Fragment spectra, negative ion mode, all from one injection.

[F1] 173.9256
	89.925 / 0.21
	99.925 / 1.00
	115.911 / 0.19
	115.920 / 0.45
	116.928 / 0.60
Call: Reads as metal adduct ion. Observed at 3.7 min. Energy setting: 57.

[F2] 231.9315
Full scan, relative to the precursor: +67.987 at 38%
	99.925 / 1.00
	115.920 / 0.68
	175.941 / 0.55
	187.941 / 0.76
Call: Reads as inorganic or metal-containing ion. Observed at 3.7 min. Energy setting: 57.

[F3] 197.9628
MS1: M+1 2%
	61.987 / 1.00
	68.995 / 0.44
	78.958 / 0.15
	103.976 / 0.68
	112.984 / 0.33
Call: Likely salt cluster ion: C2NO5F3Na-. Observed at 3.7 min. Energy setting: 57.

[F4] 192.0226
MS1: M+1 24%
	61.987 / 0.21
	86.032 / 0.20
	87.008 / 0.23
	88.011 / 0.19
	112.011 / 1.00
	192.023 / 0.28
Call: Tentative composition C6H7O7-. The selected precursor is its M+1 isotope peak. Observed at 3.7 min. Energy setting: 57.

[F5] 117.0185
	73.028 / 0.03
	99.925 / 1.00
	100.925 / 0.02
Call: Ion formula C4H5O4-; adduct and structure open. The spectrum may be mixed. Observed at 3.7 min. Energy setting: 57.

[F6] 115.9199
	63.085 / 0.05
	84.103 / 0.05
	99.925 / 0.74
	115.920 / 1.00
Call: Reads as inorganic or metal-containing ion. A better scan would help confirm this. The spectrum may be mixed. Observed at 3.7 min. Energy setting: 57.

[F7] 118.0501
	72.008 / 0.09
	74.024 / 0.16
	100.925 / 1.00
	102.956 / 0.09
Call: Ion formula C4H8NO3-; adduct and structure open. The spectrum may be mixed. Observed at 3.7 min. Energy setting: 57.

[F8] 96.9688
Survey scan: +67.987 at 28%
	78.958 / 1.00 "CClO2- (loss of H2O)"
	79.956 / 0.04
	96.969 / 0.13 "CH2ClO3- precursor"
Call: Tentative composition CH2ClO3-. A better scan would help confirm this. Observed at 3.7 min. Energy setting: 57.

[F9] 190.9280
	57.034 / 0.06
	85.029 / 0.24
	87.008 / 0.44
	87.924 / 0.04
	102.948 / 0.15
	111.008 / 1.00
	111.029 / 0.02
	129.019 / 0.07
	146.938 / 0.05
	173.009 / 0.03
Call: Reads as inorganic or metal-containing ion. A better scan would help confirm this. The spectrum may be mixed. Observed at 3.8 min. Energy setting: 57.

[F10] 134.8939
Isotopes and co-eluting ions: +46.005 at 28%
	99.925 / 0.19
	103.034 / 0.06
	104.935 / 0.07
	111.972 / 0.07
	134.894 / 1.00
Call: Reads as inorganic or metal-containing ion. Observed at 3.8 min. Energy setting: 57.

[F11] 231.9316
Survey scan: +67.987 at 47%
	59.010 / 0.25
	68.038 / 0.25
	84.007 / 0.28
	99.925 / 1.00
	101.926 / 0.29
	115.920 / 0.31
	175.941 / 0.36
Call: Likely iron adduct ion: FeC5H4O7-. Observed at 3.8 min. Energy setting: 57.

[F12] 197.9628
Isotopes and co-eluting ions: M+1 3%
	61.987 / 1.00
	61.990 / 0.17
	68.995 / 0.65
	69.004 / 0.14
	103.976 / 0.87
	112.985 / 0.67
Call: Likely salt cluster ion: C2NO5F3Na-. Observed at 3.8 min. Energy setting: 57.

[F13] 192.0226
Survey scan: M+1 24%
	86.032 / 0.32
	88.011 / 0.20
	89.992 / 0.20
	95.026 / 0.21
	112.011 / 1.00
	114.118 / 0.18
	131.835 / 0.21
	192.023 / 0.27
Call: Tentative composition C6H7O7-. The selected precursor is its M+1 isotope peak. Observed at 3.8 min. Energy setting: 57.

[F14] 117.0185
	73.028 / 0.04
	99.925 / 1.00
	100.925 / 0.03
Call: Ion formula C4H5O4-; adduct and structure open. The spectrum may be mixed. Observed at 3.8 min. Energy setting: 57.

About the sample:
Instrument: Thermo Q Exactive HF hybrid Orbitrap
Preparation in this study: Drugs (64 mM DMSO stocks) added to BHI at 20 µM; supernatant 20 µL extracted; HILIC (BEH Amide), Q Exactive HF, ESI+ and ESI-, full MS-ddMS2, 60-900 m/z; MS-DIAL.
Treatment: Midazolamhydrochloride
Medium: Brain Heart Infusion
Dose: 20 µM
Material: bacterial growth medium
Run type: medium control
Data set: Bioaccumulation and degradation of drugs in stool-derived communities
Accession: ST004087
